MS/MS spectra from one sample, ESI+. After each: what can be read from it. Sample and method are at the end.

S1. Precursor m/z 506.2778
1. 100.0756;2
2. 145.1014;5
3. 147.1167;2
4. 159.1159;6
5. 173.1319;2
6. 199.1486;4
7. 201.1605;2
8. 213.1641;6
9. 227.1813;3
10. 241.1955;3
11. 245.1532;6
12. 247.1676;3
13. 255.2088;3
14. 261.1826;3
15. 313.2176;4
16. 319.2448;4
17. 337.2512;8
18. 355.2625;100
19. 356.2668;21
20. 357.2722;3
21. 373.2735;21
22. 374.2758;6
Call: The ion is C24H44NO8S+. This scan alone may not settle the call. Eluted at 277 s.

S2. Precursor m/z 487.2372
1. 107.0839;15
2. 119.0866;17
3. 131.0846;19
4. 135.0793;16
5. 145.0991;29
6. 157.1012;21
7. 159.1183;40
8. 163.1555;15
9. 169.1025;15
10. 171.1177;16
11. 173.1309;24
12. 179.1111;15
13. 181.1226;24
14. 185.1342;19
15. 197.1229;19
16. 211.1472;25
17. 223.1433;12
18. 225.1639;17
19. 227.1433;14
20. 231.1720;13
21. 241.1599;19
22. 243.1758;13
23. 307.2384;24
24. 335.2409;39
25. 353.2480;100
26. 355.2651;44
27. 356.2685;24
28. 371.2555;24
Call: Best ion formula, uncertain: C24H39O8S+. This scan alone may not settle the call. Eluted at 282 s.

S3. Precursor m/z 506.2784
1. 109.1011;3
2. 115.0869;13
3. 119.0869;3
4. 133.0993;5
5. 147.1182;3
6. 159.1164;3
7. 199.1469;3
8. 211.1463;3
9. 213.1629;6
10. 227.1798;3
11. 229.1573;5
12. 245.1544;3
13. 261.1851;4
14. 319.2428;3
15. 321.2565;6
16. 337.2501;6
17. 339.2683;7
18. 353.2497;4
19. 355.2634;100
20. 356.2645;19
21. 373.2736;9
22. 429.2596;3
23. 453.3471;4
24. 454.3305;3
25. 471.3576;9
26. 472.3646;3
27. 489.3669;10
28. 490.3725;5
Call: Best ion formula, uncertain: C24H44NO8S+. This scan alone may not settle the call. Eluted at 283 s.

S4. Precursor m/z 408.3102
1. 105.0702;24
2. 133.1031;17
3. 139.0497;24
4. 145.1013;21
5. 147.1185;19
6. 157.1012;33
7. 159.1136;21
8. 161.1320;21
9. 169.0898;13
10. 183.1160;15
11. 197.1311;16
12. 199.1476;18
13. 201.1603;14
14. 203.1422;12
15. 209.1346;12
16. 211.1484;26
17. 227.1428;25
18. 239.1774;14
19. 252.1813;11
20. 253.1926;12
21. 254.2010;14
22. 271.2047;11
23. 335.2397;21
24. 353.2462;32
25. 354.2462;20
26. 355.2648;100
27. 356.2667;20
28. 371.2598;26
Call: The ion is C24H42NO4+. Eluted at 284 s.

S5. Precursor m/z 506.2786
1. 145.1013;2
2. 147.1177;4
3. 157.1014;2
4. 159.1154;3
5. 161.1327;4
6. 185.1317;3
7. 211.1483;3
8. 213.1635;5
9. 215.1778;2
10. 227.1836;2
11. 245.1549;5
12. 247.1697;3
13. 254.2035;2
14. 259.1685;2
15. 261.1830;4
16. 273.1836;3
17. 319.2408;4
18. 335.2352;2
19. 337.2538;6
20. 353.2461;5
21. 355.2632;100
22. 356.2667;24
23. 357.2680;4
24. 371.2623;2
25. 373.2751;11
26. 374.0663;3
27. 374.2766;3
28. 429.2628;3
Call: Best ion formula, uncertain: C24H44NO8S+. This scan alone may not settle the call. Eluted at 285 s.

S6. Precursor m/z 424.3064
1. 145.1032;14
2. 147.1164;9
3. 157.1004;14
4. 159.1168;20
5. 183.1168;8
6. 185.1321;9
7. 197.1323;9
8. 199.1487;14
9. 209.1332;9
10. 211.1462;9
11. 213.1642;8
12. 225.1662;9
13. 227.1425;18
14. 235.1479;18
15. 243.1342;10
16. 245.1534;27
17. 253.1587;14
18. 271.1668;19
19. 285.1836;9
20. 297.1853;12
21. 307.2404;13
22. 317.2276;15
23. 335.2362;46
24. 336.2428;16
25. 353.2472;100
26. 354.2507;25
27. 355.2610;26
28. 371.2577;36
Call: [M+NH4]+ of C24H38O5; best candidate, uncertain: 7-Ketodeoxycholic acid, CC(CCC(=O)O)C1CCC2C3C(=O)CC4CC(O)CCC4(C)C3CC(O)C12C. Likely class: Steroids and steroid derivatives. Eluted at 294 s.
Peak formulas, by exact mass: m/z 371.2577 C24H35O3+; m/z 353.2472 C24H33O2+; m/z 335.2362 C24H31O+; m/z 227.1425 C16H19O+; m/z 213.1642 C16H21+; m/z 209.1332 C16H17+; m/z 199.1487 C15H19+; m/z 197.1323 C15H17+; m/z 185.1321 C14H17+; m/z 183.1168 C14H15+; m/z 159.1168 C12H15+; m/z 157.1004 C12H13+; m/z 147.1164 C11H15+
Candidates for C24H38O5 [M+NH4]+, with the chance of each: 7-Ketodeoxycholic acid, CC(CCC(=O)O)C1CCC2C3C(=O)CC4CC(O)CCC4(C)C3CC(O)C12C, p=0.64; something else, p=0.36

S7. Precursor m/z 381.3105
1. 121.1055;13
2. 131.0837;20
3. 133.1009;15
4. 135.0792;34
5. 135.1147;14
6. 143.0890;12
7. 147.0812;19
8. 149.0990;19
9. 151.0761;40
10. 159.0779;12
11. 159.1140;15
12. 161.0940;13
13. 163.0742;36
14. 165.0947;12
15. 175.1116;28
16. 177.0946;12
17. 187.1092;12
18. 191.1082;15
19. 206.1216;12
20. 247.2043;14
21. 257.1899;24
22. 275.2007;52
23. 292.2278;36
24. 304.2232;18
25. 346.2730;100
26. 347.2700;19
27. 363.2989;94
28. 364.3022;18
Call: The ion is C22H41N2O3+. This scan alone may not settle the call. Eluted at 305 s.

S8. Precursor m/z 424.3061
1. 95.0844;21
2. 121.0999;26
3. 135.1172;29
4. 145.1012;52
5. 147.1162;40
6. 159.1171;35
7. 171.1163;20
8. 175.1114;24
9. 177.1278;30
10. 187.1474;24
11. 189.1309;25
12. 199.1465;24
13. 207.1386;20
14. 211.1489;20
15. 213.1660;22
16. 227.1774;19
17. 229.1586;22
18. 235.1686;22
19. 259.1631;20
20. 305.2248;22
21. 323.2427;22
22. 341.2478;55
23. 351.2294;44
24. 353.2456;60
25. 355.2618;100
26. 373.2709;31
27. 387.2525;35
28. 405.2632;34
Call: Best ion formula, uncertain: C24H42NO5+. Eluted at 307 s.

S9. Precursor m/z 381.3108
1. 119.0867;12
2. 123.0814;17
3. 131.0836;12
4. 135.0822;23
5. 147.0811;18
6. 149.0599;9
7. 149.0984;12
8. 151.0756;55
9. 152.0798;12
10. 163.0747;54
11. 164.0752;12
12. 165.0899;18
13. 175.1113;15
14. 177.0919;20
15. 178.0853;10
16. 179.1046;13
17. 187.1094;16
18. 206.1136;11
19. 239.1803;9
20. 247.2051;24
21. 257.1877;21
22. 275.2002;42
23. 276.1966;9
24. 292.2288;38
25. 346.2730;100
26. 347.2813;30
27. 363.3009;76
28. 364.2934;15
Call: Best ion formula, uncertain: C22H41N2O3+. Eluted at 307 s.
Peak formulas, by exact mass: m/z 363.3009 C22H39N2O2+; m/z 347.2813 C22H37NO2+•; m/z 346.2730 C22H36NO2+; m/z 247.2051 C17H27O+; m/z 178.0853 C10H12NO2+; m/z 177.0919 C11H13O2+; m/z 175.1113 C12H15O+; m/z 163.0747 C10H11O2+; m/z 151.0756 C9H11O2+; m/z 149.0599 C9H9O2+; m/z 147.0811 C10H11O+; m/z 123.0814 C8H11O+

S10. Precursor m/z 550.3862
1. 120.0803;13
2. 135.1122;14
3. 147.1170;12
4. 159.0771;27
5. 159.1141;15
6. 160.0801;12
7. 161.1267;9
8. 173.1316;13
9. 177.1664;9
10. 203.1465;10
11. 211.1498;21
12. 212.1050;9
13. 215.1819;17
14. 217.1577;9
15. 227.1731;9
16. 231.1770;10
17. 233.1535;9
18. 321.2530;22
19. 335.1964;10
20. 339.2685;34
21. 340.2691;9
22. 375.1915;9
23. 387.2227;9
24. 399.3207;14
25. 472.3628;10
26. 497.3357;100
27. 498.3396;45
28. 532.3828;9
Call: Best ion formula, uncertain: C30H52N3O6+. Likely class: Steroids and steroid derivatives. Eluted at 308 s.
Peak formulas, by exact mass: m/z 497.3357 C30H45N2O4+; m/z 472.3628 C26H50NO6+; m/z 399.3207 C22H43N2O4+; m/z 339.2685 C24H35O+; m/z 335.1964 C18H27N2O4+; m/z 321.2530 C19H33N2O2+; m/z 233.1535 C15H21O2+; m/z 173.1316 C13H17+; m/z 159.0771 C6H11N2O3+; m/z 147.1170 C11H15+; m/z 135.1122 C5H15N2O2+; m/z 120.0803 C8H10N+
Candidates for C30H51N3O6 [M+H]+, with the chance of each: Citrulline-DCA, CC(CCC(=O)NC(CCCNC(N)=O)C(=O)O)C1CCC2C3CCC4CC(O)CCC4(C)C3CC(O)C12C, p=0.09; Citrulline-UDCA, CC(CCC(=O)NC(CCCNC(N)=O)C(=O)O)C1CCC2C3C(O)CC4CC(O)CCC4(C)C3CCC12C, p=0.05; something else, p=0.86

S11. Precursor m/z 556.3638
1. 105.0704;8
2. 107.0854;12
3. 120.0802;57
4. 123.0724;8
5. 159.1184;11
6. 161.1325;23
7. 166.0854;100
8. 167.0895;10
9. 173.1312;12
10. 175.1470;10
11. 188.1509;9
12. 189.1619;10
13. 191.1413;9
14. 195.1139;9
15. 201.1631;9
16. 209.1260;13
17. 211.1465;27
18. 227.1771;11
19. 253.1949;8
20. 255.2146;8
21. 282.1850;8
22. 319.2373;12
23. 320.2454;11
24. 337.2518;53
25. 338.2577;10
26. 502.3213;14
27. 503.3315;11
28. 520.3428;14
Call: Tentatively Phe-CA, CC(CCC(=O)NC(Cc1ccccc1)C(=O)O)C1CCC2C3C(O)CC4CC(O)CCC4(C)C3CC(O)C12C or a related isomer (C33H49NO6, [M+H]+). Likely class: Steroids and steroid derivatives. Eluted at 310 s.
Peak formulas, by exact mass: m/z 520.3428 C33H46NO4+; m/z 337.2518 C24H33O+; m/z 282.1850 C19H24NO+; m/z 253.1949 C19H25+; m/z 201.1631 C15H21+; m/z 166.0854 C9H12NO2+; m/z 161.1325 C12H17+; m/z 120.0802 C8H10N+; m/z 107.0854 C8H11+; m/z 105.0704 C8H9+

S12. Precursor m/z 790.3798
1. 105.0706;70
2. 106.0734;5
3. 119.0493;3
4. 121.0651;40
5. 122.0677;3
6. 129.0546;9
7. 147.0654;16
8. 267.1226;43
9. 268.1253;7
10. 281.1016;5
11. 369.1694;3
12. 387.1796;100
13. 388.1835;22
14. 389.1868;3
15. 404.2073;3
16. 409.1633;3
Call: Best ion formula, uncertain: C44H56NO12+. Another ion of the same compound would help confirm this. Eluted at 316 s.
Peak formulas, by exact mass: m/z 387.1796 C22H27O6+; m/z 281.1016 C14H17O6+; m/z 267.1226 C14H19O5+; m/z 147.0654 C6H11O4+; m/z 129.0546 C6H9O3+; m/z 121.0651 C8H9O+; m/z 105.0706 C8H9+

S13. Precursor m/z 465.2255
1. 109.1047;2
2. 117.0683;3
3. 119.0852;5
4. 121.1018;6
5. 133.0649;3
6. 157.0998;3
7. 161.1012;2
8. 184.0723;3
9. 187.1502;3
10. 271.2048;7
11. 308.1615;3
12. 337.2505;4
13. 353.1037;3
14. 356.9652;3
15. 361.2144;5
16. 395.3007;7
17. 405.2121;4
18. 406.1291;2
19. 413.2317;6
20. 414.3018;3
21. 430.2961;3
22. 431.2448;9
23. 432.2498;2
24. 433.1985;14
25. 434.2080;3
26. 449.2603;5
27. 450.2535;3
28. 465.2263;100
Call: Best ion formula, uncertain: C26H34NaO6+. This scan alone may not settle the call. Eluted at 322 s.

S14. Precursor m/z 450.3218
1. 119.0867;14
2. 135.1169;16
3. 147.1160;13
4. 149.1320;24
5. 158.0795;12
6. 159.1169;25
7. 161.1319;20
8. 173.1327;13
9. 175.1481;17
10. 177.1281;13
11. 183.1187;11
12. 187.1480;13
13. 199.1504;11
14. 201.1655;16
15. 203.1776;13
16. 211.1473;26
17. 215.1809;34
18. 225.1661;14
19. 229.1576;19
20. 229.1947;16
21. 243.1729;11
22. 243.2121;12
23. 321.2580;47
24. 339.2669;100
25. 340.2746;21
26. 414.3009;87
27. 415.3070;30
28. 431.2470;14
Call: The ion is C26H44NO5+. Likely class: Steroids and steroid derivatives. Eluted at 324 s.
Peak formulas, by exact mass: m/z 414.3009 C26H40NO3+; m/z 321.2580 C24H33+; m/z 229.1947 C17H25+; m/z 211.1473 C16H19+; m/z 187.1480 C14H19+; m/z 177.1281 C12H17O+; m/z 175.1481 C13H19+; m/z 173.1327 C13H17+; m/z 161.1319 C12H17+; m/z 159.1169 C12H15+; m/z 149.1320 C11H17+; m/z 147.1160 C11H15+; m/z 135.1169 C10H15+

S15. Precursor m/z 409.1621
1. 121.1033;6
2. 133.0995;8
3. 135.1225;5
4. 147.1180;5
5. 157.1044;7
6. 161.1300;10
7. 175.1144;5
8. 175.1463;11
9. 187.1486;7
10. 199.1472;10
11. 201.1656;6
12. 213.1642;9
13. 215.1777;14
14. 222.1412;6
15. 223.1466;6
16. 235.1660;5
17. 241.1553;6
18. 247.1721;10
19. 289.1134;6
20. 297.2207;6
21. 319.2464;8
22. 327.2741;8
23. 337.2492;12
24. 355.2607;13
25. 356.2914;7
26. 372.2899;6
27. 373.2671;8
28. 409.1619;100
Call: Best ion formula, uncertain: C22H26NaO6+. Eluted at 329 s.

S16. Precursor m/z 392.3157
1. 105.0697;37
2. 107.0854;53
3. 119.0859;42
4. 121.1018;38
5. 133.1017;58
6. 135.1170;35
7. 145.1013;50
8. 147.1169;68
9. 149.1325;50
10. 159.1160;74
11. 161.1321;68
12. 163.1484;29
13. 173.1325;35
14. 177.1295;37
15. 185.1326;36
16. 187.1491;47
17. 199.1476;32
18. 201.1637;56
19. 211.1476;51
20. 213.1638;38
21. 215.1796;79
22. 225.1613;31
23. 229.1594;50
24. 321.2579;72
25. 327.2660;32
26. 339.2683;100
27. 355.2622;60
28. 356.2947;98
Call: Tentatively CC(CCC(N)=O)C1CCC2C3CCC4CC(O)CCC4(C)C3CC(O)C12C or a related isomer (C24H41NO3, [M+H]+). Likely class: Steroids and steroid derivatives. This scan alone may not settle the call. Eluted at 330 s.
Peak formulas, by exact mass: m/z 356.2947 C24H38NO+; m/z 339.2683 C24H35O+; m/z 321.2579 C24H33+; m/z 215.1796 C16H23+; m/z 213.1638 C16H21+; m/z 211.1476 C16H19+; m/z 201.1637 C15H21+; m/z 199.1476 C15H19+; m/z 187.1491 C14H19+; m/z 185.1326 C14H17+; m/z 173.1325 C13H17+; m/z 163.1484 C12H19+; m/z 161.1321 C12H17+; m/z 159.1160 C12H15+; m/z 149.1325 C11H17+; m/z 147.1169 C11H15+; m/z 145.1013 C11H13+; m/z 135.1170 C10H15+; m/z 133.1017 C10H13+; m/z 121.1018 C9H13+; m/z 119.0859 C9H11+; m/z 107.0854 C8H11+; m/z 105.0697 C8H9+
Candidates for C24H41NO3 [M+H]+, with the chance of each: CC(CCC(N)=O)C1CCC2C3CCC4CC(O)CCC4(C)C3CC(O)C12C, p=0.31; CC(CCC(N)=O)C1CCC2C3C(O)CC4CC(O)CCC4(C)C3CCC12C, p=0.09; something else, p=0.60

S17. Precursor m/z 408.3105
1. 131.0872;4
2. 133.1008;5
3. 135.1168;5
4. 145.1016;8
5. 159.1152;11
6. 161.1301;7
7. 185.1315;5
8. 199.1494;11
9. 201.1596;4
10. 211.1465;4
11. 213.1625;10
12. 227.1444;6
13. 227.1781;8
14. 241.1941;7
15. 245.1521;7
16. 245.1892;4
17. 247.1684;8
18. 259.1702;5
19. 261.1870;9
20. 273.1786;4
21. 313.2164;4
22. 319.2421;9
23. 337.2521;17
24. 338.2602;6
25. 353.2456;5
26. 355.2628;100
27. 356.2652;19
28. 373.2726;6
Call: C24H42NO4+; most likely C24H38O4 as [M+NH4]+. No structure assigned. Likely class: Steroids and steroid derivatives. This scan alone may not settle the call. Eluted at 346 s.
Peak formulas, by exact mass: m/z 373.2726 C24H37O3+; m/z 355.2628 C24H35O2+; m/z 337.2521 C24H33O+; m/z 319.2421 C24H31+; m/z 247.1684 C16H23O2+; m/z 245.1892 C17H25O+; m/z 185.1315 C14H17+; m/z 145.1016 C11H13+; m/z 135.1168 C10H15+; m/z 133.1008 C10H13+
Candidates, with the chance of each: 7alpha-hydroxy-3-oxo-5beta-cholan-24-oate, CC(CCC(=O)O)C1CCC2C3C(O)CC4CC(=O)CCC4(C)C3CCC12C as [M+NH4]+, p=0.25; 3a,7k-chenodeoxy-cholic-acid, CC(CCC(=O)O)C1CCC2C3C(=O)CC4CC(O)CCC4(C)C3CCC12C as [M+NH4]+, p=0.11; 12alpha-hydroxy-3-oxo-5beta-cholan-24-oate, CC(CCC(=O)O)C1CCC2C3CCC4CC(=O)CCC4(C)C3CC(O)C12C as [M+NH4]+, p=0.09; CC(CCC(=O)O)C1CCC2C3C(O)CC4CC(N)CCC4(C)C3CC(O)C12C as [M+H]+, p=0.05; 12-Ketolithocholic acid, CC(CCC(=O)O)C1CCC2C3CCC4CC(O)CCC4(C)C3CC(=O)C12C as [M+NH4]+, p=0.03; something else, p=0.47

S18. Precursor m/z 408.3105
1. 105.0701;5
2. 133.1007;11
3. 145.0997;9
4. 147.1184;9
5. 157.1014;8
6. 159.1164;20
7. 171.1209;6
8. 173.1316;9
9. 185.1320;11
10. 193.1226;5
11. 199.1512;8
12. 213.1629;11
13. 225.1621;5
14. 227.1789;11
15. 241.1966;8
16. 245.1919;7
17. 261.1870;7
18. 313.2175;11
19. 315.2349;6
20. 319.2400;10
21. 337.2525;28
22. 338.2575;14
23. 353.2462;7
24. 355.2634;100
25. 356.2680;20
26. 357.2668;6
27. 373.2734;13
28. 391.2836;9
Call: Tentatively 7alpha-hydroxy-3-oxo-5beta-cholan-24-oate, CC(CCC(=O)O)C1CCC2C3C(O)CC4CC(=O)CCC4(C)C3CCC12C or a related isomer (C24H38O4, [M+NH4]+). Likely class: Steroids and steroid derivatives. Eluted at 348 s.
Peak formulas, by exact mass: m/z 391.2836 C24H39O4+; m/z 373.2734 C24H37O3+; m/z 355.2634 C24H35O2+; m/z 337.2525 C24H33O+; m/z 213.1629 C16H21+; m/z 193.1226 C12H17O2+; m/z 185.1320 C14H17+; m/z 173.1316 C13H17+; m/z 159.1164 C12H15+; m/z 157.1014 C12H13+; m/z 133.1007 C10H13+; m/z 105.0701 C8H9+
Candidates for C24H38O4 [M+NH4]+, with the chance of each: Apocholic acid, CC(CCC(=O)O)C1CCC2=C3CCC4CC(O)CCC4(C)C3CC(O)C21C, p=0.30; 7alpha-hydroxy-3-oxo-5beta-cholan-24-oate, CC(CCC(=O)O)C1CCC2C3C(O)CC4CC(=O)CCC4(C)C3CCC12C, p=0.12; something else, p=0.58

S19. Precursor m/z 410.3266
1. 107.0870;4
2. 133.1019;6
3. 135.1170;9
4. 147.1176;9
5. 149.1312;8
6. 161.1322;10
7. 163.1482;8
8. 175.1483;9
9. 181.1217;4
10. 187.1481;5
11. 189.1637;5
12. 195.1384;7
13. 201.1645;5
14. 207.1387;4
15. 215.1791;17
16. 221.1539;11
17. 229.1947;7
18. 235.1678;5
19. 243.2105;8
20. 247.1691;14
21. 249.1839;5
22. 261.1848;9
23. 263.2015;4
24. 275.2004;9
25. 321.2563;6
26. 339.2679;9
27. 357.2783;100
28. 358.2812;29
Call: Likely Deoxycholic acid, CC(CCC(=O)O)C1CCC2C3CCC4CC(O)CCC4(C)C3CC(O)C12C or a close isomer (C24H40O4, [M+NH4]+). Likely class: Steroids and steroid derivatives. Eluted at 356 s.
Peak formulas, by exact mass: m/z 357.2783 C24H37O2+; m/z 339.2679 C24H35O+; m/z 263.2015 C17H27O2+; m/z 221.1539 C14H21O2+; m/z 215.1791 C16H23+; m/z 207.1387 C13H19O2+; m/z 201.1645 C15H21+; m/z 195.1384 C12H19O2+; m/z 189.1637 C14H21+; m/z 187.1481 C14H19+; m/z 175.1483 C13H19+; m/z 163.1482 C12H19+; m/z 161.1322 C12H17+; m/z 147.1176 C11H15+; m/z 135.1170 C10H15+; m/z 133.1019 C10H13+
Candidates for C24H40O4 [M+NH4]+, with the chance of each: Deoxycholic acid, CC(CCC(=O)O)C1CCC2C3CCC4CC(O)CCC4(C)C3CC(O)C12C, p=0.41; Hyodeoxycholic acid, CC(CCC(=O)O)C1CCC2C3CC(O)C4CC(O)CCC4(C)C3CCC12C, p=0.08; ChenoDeoxyCholic acid, CC(CCC(=O)O)C1CCC2C3C(O)CC4CC(O)CCC4(C)C3CCC12C, p=0.08; CC(CCC(=O)O)C1CCC2C3CCC4CC(O)CCC4(C)C3C(O)CC12C, p=0.04; 11beta,12beta-Dihydroxy-5beta-cholan-24-oic Acid, CC(CCC(=O)O)C1CCC2C3CCC4CCCCC4(C)C3C(O)C(O)C12C, p=0.04; something else, p=0.35

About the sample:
Sample origin: Mus musculus
Mass spectrometer: impact
Sample: extract: methanol-water (1:1); material: caecum tissue; health: healthy; method: C18 RP-UHPLC, Bruker Maxis Impact, positive ESI
Title: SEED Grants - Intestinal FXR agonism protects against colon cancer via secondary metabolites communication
